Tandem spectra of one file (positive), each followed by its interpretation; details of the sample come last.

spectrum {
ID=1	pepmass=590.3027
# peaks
  311.2942, int 1000 C20H39O2+
  312.2982, int 204
  510.3484, int 64 C25H52NO7S+ (SO3 lost)
  244.0841, int 35
  590.3048, int 24 C25H52NO10S2+ precursor
  324.0405, int 22
  511.3512, int 22
  313.3023, int 17
  588.3812, int 17
  587.3663, int 13
  164.1289, int 12
  184.0738, int 11
}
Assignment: Tentative composition C25H52NO10S2+. It comes off at 7.4 min.
Possible structures for C25H52NO10S2 [M]+ (probability): CCCCCCCCCCCCCCCCCC(=O)OCC[N+](C)(CCOS(=O)(=O)O)CCOS(=O)(=O)O (in silico) (16%); not listed (84%)

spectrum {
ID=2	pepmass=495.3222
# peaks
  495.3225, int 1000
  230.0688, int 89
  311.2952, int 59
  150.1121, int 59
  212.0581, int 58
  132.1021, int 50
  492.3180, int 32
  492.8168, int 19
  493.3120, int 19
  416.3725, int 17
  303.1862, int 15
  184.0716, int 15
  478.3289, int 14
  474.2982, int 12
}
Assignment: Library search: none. No confident formula. Low-mass fragments fit 150.1121 C6H16NO3+, 132.1021 C6H14NO2+. It comes off at 7.6 min.

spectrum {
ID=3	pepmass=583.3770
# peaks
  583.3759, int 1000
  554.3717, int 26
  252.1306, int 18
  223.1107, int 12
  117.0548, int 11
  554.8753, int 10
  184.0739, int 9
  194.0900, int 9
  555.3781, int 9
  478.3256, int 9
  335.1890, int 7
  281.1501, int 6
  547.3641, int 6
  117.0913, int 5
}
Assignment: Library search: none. No confident formula. Mass differences fit CO to 555.3781. Low-mass fragments fit 117.0913 C6H13O2+, 117.0548 C5H9O3+. It comes off at 7.7 min.

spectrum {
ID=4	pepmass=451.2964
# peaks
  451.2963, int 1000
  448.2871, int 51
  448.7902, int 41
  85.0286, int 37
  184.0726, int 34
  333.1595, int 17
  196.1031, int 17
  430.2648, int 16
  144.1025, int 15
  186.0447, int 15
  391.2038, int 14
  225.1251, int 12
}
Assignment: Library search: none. No confident formula. Low-mass fragments fit 144.1025 C7H14NO2+, 85.0286 C4H5O2+. It comes off at 7.7 min.

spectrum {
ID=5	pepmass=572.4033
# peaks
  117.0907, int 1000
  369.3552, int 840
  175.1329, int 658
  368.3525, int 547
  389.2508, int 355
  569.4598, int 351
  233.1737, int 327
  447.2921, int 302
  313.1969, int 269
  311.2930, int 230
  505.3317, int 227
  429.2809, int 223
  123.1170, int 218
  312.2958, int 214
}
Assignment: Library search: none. No confident formula. Low-mass fragments fit 123.1170 C9H15+. It comes off at 8.0 min.

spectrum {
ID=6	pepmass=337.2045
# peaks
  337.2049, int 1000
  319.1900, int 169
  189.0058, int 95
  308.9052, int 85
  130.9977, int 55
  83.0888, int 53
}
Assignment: Tentative composition C19H30ClN2O+. This scan alone may not settle the call. It comes off at 8.0 min.

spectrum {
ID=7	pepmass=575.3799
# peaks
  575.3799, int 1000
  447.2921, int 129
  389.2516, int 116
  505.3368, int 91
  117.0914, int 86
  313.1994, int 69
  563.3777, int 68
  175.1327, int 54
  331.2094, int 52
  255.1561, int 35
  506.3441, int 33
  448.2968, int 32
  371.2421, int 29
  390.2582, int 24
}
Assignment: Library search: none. No confident formula. Low-mass fragments fit 117.0914 C6H13O2+. It comes off at 8.1 min.

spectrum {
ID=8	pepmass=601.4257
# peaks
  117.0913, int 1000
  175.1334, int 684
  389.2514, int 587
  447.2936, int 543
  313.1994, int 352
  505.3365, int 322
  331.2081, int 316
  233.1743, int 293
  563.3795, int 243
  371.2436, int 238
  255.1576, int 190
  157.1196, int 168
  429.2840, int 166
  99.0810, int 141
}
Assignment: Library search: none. No confident formula. Low-mass fragments fit 117.0913 C6H13O2+, 99.0810 C6H11O+. It comes off at 8.3 min.

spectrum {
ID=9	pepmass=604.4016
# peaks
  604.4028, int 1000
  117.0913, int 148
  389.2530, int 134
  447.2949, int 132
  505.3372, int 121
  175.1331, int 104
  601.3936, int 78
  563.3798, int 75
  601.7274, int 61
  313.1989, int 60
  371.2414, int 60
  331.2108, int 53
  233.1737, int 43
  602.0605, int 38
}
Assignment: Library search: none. Formula candidates: C31H58NO10+ (score 0.10, explains 75%). Low-mass fragments fit 117.0913 C6H13O2+. It comes off at 8.3 min.

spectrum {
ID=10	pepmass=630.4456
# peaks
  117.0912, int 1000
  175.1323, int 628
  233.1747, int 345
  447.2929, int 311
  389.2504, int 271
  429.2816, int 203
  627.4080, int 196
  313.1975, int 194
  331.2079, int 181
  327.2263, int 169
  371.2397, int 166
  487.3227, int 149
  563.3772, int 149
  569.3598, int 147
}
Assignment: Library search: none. No confident formula. Low-mass fragments fit 117.0912 C6H13O2+. It comes off at 8.5 min.

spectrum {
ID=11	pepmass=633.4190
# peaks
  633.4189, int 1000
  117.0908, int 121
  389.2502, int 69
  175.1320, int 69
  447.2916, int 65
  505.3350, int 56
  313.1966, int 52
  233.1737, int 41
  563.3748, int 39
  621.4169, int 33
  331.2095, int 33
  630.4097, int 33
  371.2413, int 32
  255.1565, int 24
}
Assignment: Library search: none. No confident formula. It comes off at 8.5 min.

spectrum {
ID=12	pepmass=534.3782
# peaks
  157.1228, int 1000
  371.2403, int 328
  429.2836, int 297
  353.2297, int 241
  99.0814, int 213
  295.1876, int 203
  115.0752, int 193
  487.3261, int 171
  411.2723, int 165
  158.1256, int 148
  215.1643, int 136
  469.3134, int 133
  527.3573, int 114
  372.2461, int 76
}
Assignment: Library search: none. No confident formula. Low-mass fragments fit 157.1228 C9H17O2+, 99.0814 C6H11O+. It comes off at 8.7 min.

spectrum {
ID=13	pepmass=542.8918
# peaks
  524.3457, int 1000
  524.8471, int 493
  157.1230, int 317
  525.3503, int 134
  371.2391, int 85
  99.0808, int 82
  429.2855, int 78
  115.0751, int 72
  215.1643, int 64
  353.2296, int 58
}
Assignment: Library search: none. No confident formula. Low-mass fragments fit 157.1230 C9H17O2+, 99.0808 C6H11O+. It comes off at 8.7 min.

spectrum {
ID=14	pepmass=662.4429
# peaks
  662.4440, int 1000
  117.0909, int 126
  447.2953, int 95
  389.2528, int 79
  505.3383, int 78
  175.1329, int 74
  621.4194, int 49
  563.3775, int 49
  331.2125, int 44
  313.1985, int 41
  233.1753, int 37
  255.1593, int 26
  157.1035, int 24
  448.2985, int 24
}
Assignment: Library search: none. Formula candidates: C41H60NO6+ (score 0.26, explains 91%). It comes off at 8.8 min.

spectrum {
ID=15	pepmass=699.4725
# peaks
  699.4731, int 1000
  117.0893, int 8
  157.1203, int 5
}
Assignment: Tentative composition C37H68N2O8P+. This scan alone may not settle the call. It comes off at 8.9 min.

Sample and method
Species: Mus musculus
Instrument: impact
Preparation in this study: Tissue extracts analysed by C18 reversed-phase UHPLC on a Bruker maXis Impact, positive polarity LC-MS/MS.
Treatment: Candida colonization
Material: vagina
Method: C18 RP-UHPLC positive maXis Impact
Accession: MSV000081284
